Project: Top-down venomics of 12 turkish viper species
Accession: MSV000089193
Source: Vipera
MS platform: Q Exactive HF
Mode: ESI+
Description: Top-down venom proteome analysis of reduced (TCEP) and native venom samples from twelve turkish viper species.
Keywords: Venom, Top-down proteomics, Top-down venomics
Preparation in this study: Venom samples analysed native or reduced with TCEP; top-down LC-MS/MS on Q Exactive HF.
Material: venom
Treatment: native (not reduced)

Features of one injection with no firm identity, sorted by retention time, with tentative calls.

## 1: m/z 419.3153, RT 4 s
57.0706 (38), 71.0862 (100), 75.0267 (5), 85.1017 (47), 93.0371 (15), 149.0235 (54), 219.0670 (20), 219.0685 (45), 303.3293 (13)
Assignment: Ion C26H43O4+, likely [M+H]+ of C26H42O4; structure open. Class: Benzene and substituted derivatives. A better scan would help confirm this.
Peak formulas, by exact mass: 149.0235 = C8H5O3+; 85.1017 = C6H13+; 71.0862 = C5H11+; 57.0706 = C4H9+
Chance of each structure for C26H42O4 [M+H]+: Maxacalcitol, C=C1C(=CC=C2CCCC3(C)C2CCC3C(C)OCCC(C)(C)O)CC(O)CC1O (0.29); Diisononyl phthalate, CC(C)CCCCCCOC(=O)c1ccccc1C(=O)OCCCCCCC(C)C (0.08); Octyl decyl phthalate, CCCCCCCCCCOC(=O)c1ccccc1C(=O)OCCCCCCCC (0.05); not listed (0.58)

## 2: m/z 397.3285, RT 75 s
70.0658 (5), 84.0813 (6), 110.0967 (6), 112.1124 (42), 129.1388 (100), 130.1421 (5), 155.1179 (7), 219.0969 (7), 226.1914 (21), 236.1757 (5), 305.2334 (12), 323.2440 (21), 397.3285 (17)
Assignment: Tentative composition C20H41N6O2+.
Peak formulas, by exact mass: 397.3285 = precursor; 236.1757 = C13H22N3O+; 226.1914 = C12H24N3O+; 155.1179 = C8H15N2O+; 129.1388 = C7H17N2+; 112.1124 = C7H14N+; 110.0967 = C7H12N+; 84.0813 = C5H10N+; 70.0658 = C4H8N+

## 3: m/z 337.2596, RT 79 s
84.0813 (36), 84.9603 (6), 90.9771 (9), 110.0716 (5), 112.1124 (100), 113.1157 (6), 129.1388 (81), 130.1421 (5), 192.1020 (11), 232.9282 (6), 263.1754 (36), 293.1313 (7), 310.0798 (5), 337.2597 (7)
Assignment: Tentatively NCCCNCCCCNCCCNC(=O)Cc1ccccc1O or a related isomer (C18H32N4O2, [M+H]+).
Peak formulas, by exact mass: 337.2597 = precursor; 263.1754 = C15H23N2O2+ (C3H10N2 lost); 192.1020 = C11H14NO2+; 129.1388 = C7H17N2+; 112.1124 = C7H14N+; 110.0716 = C5H8N3+; 84.0813 = C5H10N+
Chance of each structure for C18H32N4O2 [M+H]+: NCCCNCCCCNCCCNC(=O)Cc1ccc(O)cc1 (0.21); NCCCNCCCCNCCCNC(=O)Cc1ccccc1O (0.11); NCCCNCCCCNCCCNC(=O)Cc1cccc(O)c1 (0.07); not listed (0.61)

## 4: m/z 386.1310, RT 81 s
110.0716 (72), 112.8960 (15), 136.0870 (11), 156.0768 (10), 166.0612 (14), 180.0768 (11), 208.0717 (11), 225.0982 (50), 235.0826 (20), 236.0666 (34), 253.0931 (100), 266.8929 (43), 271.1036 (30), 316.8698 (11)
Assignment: Tentative composition C14H20N5O8+.
Peak formulas, by exact mass: 236.0666 = C10H10N3O4+; 208.0717 = C9H10N3O3+; 180.0768 = C8H10N3O2+; 166.0612 = C7H8N3O2+; 156.0768 = C6H10N3O2+; 136.0870 = C7H10N3+; 110.0716 = C5H8N3+
Chance of each structure for C14H19N5O8 [M+H]+: NC(Cc1cnc[nH]1)C(=O)NC(CC(=O)O)C(=O)NC(CC(=O)O)C(=O)O (0.19); NC(CC(=O)O)C(=O)NC(Cc1cnc[nH]1)C(=O)NC(CC(=O)O)C(=O)O (0.18); NC(CC(=O)O)C(=O)NC(CC(=O)O)C(=O)NC(Cc1cnc[nH]1)C(=O)O (0.09); not listed (0.54)

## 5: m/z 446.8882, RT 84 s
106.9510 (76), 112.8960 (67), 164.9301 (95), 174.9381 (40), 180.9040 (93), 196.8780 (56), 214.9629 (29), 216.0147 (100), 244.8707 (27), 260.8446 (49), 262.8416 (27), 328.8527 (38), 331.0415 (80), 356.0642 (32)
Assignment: Reads as inorganic or metal-containing ion.

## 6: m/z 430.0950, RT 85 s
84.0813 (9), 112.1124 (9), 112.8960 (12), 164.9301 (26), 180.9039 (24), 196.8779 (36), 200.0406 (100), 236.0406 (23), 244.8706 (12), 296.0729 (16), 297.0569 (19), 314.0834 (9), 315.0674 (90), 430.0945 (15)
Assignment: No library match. No confident formula. Low-mass fragments fit 112.1124 C7H14N+, 84.0813 C5H10N+.

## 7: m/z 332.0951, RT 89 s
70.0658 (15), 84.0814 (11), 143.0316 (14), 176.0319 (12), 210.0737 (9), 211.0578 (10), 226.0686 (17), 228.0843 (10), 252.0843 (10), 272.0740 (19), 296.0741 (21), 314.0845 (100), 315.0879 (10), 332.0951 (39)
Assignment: [M+Na]+ of C11H19NO9; best candidate, uncertain: N-acetylneuraminate, CC(=O)NC1C(O)CC(O)(C(=O)O)OC1C(O)C(O)CO.

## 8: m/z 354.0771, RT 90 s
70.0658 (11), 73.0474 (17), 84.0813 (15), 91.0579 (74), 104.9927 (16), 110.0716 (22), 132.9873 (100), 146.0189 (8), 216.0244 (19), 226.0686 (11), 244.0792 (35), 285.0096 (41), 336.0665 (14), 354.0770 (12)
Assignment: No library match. No confident formula. Low-mass fragments fit 110.0716 C5H8N3+, 84.0813 C5H10N+, 70.0658 C4H8N+. Commonly read as 110.0716 (histidine immonium), though other structures fit.

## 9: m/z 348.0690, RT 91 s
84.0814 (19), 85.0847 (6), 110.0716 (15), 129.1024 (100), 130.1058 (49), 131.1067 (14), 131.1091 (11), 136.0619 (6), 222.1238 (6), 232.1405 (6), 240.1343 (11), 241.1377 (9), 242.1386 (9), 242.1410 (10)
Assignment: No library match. No confident formula. Low-mass fragments fit 136.0619 C5H6N5+, 129.1024 C6H13N2O+, 110.0716 C5H8N3+, 84.0814 C5H10N+. Commonly read as 110.0716 (histidine immonium), 84.0814 (lysine or pipecolate immonium), though other structures fit.

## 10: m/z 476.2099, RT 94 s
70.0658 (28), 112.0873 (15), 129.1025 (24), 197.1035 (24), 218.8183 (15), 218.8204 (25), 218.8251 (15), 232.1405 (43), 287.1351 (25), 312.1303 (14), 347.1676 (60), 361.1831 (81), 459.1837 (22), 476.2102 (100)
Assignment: Ion C17H30N7O9+, likely [M+H]+ of C17H29N7O9; structure open.
Peak formulas, by exact mass: 476.2102 = precursor; 459.1837 = C17H27N6O9+ (NH3 lost); 347.1676 = C12H23N6O6+; 312.1303 = C11H22NO9+; 232.1405 = C8H18N5O3+; 129.1025 = C6H13N2O+; 112.0873 = C5H10N3+; 70.0658 = C4H8N+

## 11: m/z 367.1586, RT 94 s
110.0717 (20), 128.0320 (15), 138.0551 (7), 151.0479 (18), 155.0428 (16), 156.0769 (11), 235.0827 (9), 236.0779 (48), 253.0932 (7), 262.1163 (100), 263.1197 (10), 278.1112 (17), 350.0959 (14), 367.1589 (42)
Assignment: Ion C14H24N4NaO6+, likely [M+Na]+ of C14H24N4O6; structure open.
Peak formulas, by exact mass: 367.1589 = precursor; 278.1112 = C11H17N3NaO4+ (C3H7NO2 lost); 262.1163 = C11H17N3NaO3+; 236.0779 = C9H13N2NaO4+•; 156.0769 = C6H10N3O2+; 155.0428 = C4H8N2NaO3+; 151.0479 = C5H8N2NaO2+; 138.0551 = C7H8NO2+; 128.0320 = C3H7NNaO3+; 110.0717 = C5H8N3+

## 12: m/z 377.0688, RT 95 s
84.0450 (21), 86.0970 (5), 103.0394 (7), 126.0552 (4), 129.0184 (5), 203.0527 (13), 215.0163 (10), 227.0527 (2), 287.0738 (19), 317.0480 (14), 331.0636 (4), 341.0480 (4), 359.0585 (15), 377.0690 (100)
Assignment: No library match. No confident formula. Precursor loses H2O to 359.0585, CH2O2 to 331.0636, C2H4O2 to 317.0480, C6H10O5 to 215.0163. Low-mass fragments fit 129.0184 C5H5O4+, 126.0552 C6H8NO2+, 103.0394 C4H7O3+, 86.0970 C5H12N+, 84.0450 C4H6NO+. Commonly read as 86.0970 (leucine or isoleucine immonium), 84.0450 (glutamate or glutamine fragment), though other structures fit.

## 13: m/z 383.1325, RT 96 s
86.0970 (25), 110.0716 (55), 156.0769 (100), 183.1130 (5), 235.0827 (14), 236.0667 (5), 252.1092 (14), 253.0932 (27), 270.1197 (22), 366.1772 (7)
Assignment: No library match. Tentative formulas, best first: C12H24N4O8P+ 0.13. Low-mass fragments fit 156.0769 C6H10N3O2+, 110.0716 C5H8N3+, 86.0970 C5H12N+. Commonly read as 110.0716 (histidine immonium), 86.0970 (leucine or isoleucine immonium), though other structures fit.

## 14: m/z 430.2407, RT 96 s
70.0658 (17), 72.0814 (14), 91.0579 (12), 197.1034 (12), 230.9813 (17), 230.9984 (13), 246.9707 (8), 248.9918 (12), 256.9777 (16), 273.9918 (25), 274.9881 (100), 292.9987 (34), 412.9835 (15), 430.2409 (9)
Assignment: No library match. No confident formula. Low-mass fragments fit 72.0814 C4H10N+, 70.0658 C4H8N+. Commonly read as 70.0658 (proline immonium), though other structures fit.

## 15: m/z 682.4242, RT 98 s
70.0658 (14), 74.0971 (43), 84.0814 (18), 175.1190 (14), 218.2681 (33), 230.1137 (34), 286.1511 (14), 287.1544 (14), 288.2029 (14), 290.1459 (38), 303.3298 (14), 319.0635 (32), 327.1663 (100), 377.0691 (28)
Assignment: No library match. No confident formula. Low-mass fragments fit 84.0814 C5H10N+, 74.0971 C4H12N+, 70.0658 C4H8N+. Commonly read as 84.0814 (lysine or pipecolate immonium), though other structures fit.

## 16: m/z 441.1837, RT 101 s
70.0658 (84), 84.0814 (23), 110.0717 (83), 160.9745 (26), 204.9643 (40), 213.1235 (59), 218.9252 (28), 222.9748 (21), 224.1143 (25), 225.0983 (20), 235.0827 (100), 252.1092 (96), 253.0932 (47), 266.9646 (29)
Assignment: Tentative composition C16H25N8O7+.
Peak formulas, by exact mass: 253.0932 = C10H13N4O4+; 213.1235 = C10H17N2O3+; 110.0717 = C5H8N3+; 84.0814 = C5H10N+; 70.0658 = C4H8N+
Chance of each structure for C16H24N8O7 [M+H]+: NC(=O)CC(NC(=O)C(N)Cc1cnc[nH]1)C(=O)NC(CC(N)=O)C(=O)NCC(=O)O (in silico) (0.04); NC(=O)CC(N)C(=O)NC(Cc1cnc[nH]1)C(=O)NC(CC(N)=O)C(=O)NCC(=O)O (in silico) (0.03); NC(=O)CC(NC(=O)CNC(=O)C(CC(N)=O)NC(=O)C(N)Cc1cnc[nH]1)C(=O)O (in silico) (0.03); not listed (0.90)

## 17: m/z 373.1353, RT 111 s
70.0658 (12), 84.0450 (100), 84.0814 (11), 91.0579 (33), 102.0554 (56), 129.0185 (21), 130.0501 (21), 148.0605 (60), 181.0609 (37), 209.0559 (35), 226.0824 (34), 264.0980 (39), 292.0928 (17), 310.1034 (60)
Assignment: Ion C14H21N4O8+, likely [M+H]+ of C14H20N4O8; structure open.
Peak formulas, by exact mass: 264.0980 = C12H14N3O4+; 226.0824 = C9H12N3O4+; 209.0559 = C9H9N2O4+; 181.0609 = C8H9N2O3+; 148.0605 = C5H10NO4+; 130.0501 = C5H8NO3+; 129.0185 = C5H5O4+; 102.0554 = C4H8NO2+; 84.0814 = C5H10N+; 84.0450 = C4H6NO+; 70.0658 = C4H8N+
Chance of each structure for C14H20N4O8 [M+H]+: NC(=O)CC(NC(=O)C1CCC(=O)N1)C(=O)NC(CCC(=O)O)C(=O)O (in silico) (0.16); not listed (0.84)

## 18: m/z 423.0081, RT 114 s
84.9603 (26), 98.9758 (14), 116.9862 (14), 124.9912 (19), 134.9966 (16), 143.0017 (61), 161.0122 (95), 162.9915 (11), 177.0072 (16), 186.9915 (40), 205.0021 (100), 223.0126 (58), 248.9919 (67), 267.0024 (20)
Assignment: Reads as metal adduct ion.

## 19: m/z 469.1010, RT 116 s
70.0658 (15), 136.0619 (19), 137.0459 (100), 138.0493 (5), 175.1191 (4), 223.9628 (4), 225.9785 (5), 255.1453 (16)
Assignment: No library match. No confident formula. Low-mass fragments fit 137.0459 C5H5N4O+, 136.0619 C5H6N5+, 70.0658 C4H8N+. Commonly read as 136.0619 (protonated adenine), 70.0658 (proline immonium), though other structures fit.

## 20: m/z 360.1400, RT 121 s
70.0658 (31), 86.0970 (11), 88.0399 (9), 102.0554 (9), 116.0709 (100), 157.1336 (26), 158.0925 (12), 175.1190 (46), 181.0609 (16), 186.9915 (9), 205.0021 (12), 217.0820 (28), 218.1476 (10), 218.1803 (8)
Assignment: Tentatively Asp-Glu-Pro, NC(CC(=O)O)C(=O)NC(CCC(=O)O)C(=O)N1CCCC1C(=O)O or a related isomer (C14H21N3O8, [M+H]+).
Peak formulas, by exact mass: 217.0820 = C8H13N2O5+; 181.0609 = C8H9N2O3+; 158.0925 = C6H12N3O2+; 157.1336 = C8H17N2O+; 116.0709 = C5H10NO2+; 102.0554 = C4H8NO2+; 88.0399 = C3H6NO2+; 86.0970 = C5H12N+; 70.0658 = C4H8N+
Chance of each structure for C14H21N3O8 [M+H]+: Asp-Glu-Pro, NC(CC(=O)O)C(=O)NC(CCC(=O)O)C(=O)N1CCCC1C(=O)O (0.29); not listed (0.71)

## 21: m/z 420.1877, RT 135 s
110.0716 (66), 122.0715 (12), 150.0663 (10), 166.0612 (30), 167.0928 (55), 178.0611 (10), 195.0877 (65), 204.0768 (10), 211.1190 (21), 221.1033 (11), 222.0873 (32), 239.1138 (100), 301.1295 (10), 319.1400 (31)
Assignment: Tentatively CC(O)C(N)C(=O)NC(Cc1cnc[nH]1)C(=O)NC(Cc1ccc(O)cc1)C(=O)O or a related isomer (C19H25N5O6, [M+H]+). Class: Polypeptides.
Peak formulas, by exact mass: 239.1138 = C10H15N4O3+; 222.0873 = C10H12N3O3+; 204.0768 = C10H10N3O2+; 178.0611 = C8H8N3O2+; 166.0612 = C7H8N3O2+; 150.0663 = C7H8N3O+; 122.0715 = C6H8N3+; 110.0716 = C5H8N3+
Chance of each structure for C19H25N5O6 [M+H]+: CC(O)C(N)C(=O)NC(Cc1cnc[nH]1)C(=O)NC(Cc1ccc(O)cc1)C(=O)O (0.42); not listed (0.58)

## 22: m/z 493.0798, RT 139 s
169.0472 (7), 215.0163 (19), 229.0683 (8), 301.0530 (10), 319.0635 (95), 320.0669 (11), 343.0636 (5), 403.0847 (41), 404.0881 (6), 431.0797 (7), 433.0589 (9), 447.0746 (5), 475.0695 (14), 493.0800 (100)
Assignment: Ion C16H22NaO16+, likely [M+Na]+ of C16H22O16; structure open.

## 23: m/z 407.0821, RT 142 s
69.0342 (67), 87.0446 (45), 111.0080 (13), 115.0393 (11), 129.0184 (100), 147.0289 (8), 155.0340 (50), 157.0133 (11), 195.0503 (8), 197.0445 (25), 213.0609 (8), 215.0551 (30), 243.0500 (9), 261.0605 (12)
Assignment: Ion C15H19O13+, likely [M+H]+ of C15H18O13; structure open.
Peak formulas, by exact mass: 261.0605 = C10H13O8+; 243.0500 = C10H11O7+; 215.0551 = C9H11O6+; 213.0609 = C6H13O8+; 197.0445 = C9H9O5+; 195.0503 = C6H11O7+; 157.0133 = C6H5O5+; 155.0340 = C7H7O4+; 147.0289 = C5H7O5+; 129.0184 = C5H5O4+; 115.0393 = C5H7O3+; 111.0080 = C5H3O3+; 87.0446 = C4H7O2+; 69.0342 = C4H5O+

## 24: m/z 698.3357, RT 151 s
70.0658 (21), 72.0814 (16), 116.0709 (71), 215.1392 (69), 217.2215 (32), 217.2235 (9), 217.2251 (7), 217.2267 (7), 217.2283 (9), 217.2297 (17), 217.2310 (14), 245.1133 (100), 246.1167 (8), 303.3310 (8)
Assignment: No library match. No confident formula. Low-mass fragments fit 116.0709 C5H10NO2+, 72.0814 C4H10N+, 70.0658 C4H8N+. Commonly read as 70.0658 (proline immonium), though other structures fit.

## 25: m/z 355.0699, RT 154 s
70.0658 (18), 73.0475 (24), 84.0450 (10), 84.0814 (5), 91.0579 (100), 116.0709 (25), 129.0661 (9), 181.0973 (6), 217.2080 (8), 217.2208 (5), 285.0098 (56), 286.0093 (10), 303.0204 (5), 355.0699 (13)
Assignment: Reads as siloxane background ion.

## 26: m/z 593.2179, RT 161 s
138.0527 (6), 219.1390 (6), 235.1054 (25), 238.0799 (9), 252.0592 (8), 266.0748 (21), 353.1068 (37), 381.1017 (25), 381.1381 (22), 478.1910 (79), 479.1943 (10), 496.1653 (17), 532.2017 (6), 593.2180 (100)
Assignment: Ion C23H34N6NaO11+, likely [M+Na]+ of C23H34N6O11; structure open. Class: Polypeptides.
Peak formulas, by exact mass: 593.2180 = precursor; 532.2017 = C22H31N5NaO9+ (CH3NO2 lost); 381.1017 = C10H17N6O10+; 219.1390 = C14H19O2+; 138.0527 = C5H9NNaO2+
Chance of each structure for C23H34N6O11 [M+Na]+: NC(=O)CC(NC(=O)C(N)CC(=O)O)C(=O)NC(CCC(=O)O)C(=O)N1CCCC1C(=O)N1CCCC1C(=O)O (in silico) (0.16); not listed (0.84)

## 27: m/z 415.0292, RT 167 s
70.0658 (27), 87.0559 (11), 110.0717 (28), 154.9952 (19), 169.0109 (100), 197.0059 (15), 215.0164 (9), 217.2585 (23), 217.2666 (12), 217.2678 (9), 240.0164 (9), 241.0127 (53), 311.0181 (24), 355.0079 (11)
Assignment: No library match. No confident formula. Low-mass fragments fit 110.0717 C5H8N3+, 87.0559 C3H7N2O+, 70.0658 C4H8N+. Commonly read as 110.0717 (histidine immonium), 70.0658 (proline immonium), though other structures fit.

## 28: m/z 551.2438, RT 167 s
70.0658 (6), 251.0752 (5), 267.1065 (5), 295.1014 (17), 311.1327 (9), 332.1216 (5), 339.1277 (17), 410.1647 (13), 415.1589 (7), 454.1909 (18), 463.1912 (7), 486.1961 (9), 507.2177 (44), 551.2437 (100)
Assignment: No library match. No confident formula. Low-mass fragments fit 70.0658 C4H8N+.

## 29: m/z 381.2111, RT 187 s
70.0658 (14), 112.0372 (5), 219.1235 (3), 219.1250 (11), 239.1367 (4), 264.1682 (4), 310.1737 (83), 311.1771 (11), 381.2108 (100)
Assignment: Tentative composition C16H30N4NaO5+.
